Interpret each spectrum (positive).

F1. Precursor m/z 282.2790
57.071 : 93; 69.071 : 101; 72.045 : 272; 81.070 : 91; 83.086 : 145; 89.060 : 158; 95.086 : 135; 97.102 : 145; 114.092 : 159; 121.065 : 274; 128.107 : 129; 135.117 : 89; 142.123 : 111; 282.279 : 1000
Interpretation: The ion is C18H36NO+. Confidence 0.92. RT 5.1 min.
Assigned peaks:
57.071: C4H9+
69.071: C5H9+
72.045: C3H6NO+
81.070: C6H9+
83.086: C6H11+
95.086: C7H11+
97.102: C7H13+
114.092: C6H12NO+
128.107: C7H14NO+
135.117: C10H15+
142.123: C8H16NO+
282.279: C18H36NO+ (precursor)

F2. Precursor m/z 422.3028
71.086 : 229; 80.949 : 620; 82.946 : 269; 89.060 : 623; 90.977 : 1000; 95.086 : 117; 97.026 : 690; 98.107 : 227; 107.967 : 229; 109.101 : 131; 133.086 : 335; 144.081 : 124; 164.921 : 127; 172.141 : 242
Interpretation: The ion is C23H45KNO3+. Another ion of the same compound would help confirm this. Much of the strong signal is not assigned to this ion. RT 5.2 min.

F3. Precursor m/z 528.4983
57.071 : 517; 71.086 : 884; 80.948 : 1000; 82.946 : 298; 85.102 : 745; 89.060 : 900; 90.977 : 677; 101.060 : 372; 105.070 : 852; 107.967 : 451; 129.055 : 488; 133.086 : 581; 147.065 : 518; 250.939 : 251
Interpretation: Tentative composition C32H66NO4+. Another ion of the same compound would help confirm this. Confidence 0.87. RT 5.2 min.
Assigned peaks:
57.071: C4H9+
71.086: C5H11+
85.102: C6H13+
101.060: C5H9O2+
105.070: C8H9+
129.055: C6H9O3+
147.065: C6H11O4+

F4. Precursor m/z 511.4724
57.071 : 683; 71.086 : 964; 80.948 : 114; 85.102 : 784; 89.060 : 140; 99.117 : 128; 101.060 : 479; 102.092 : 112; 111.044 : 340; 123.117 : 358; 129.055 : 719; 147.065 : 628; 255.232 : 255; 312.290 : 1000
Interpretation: The ion is C32H63O4+. Confidence 0.92. RT 5.1 min.
Assigned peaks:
57.071: C4H9+
71.086: C5H11+
85.102: C6H13+
99.117: C7H15+
101.060: C5H9O2+
111.044: C6H7O2+
129.055: C6H9O3+
147.065: C6H11O4+
255.232: C16H31O2+

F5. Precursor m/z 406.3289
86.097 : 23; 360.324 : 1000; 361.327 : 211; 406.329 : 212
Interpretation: Tentative composition C23H45NNaO3+. Confidence 0.53. RT 5.1 min.
Assigned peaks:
360.324: C22H43NNaO+
406.329: C23H45NNaO3+ (precursor)

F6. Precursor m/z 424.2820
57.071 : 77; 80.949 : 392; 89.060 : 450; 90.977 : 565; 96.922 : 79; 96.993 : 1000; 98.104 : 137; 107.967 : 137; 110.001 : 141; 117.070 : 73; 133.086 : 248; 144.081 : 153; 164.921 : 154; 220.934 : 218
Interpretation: Small ions: 144.081 C10H10N+, 117.070 C9H9+, 89.060 C4H9O2+, 57.071 C4H9+. Commonly read as 89.060 (polyethylene glycol unit), though other structures fit. RT 5.2 min.

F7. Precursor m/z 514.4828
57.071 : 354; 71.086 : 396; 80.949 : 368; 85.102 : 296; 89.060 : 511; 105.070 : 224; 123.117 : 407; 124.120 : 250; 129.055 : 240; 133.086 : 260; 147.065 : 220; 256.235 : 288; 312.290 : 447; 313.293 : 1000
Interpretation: Tentative composition C31H64NO4+. The call may need more than this one scan. Confidence 0.59. RT 5.1 min.
Assigned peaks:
57.071: C4H9+
71.086: C5H11+
85.102: C6H13+
105.070: C8H9+
129.055: C6H9O3+
147.065: C6H11O4+
312.290: C19H38NO2+

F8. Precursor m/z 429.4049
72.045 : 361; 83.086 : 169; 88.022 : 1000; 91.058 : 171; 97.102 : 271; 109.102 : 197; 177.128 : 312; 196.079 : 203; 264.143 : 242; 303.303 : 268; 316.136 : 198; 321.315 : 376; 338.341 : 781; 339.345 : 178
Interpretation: Tentative composition C25H53N2O3+. A better scan would help confirm this. Confidence 0.76. RT 5.1 min.
Assigned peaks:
72.045: C3H6NO+
83.086: C6H11+
97.102: C7H13+
109.102: C8H13+
177.128: C12H17O+
321.315: C22H41O+
338.341: C22H44NO+

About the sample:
MS platform: Q Exactive Plus
Run type: pooled QC
Title: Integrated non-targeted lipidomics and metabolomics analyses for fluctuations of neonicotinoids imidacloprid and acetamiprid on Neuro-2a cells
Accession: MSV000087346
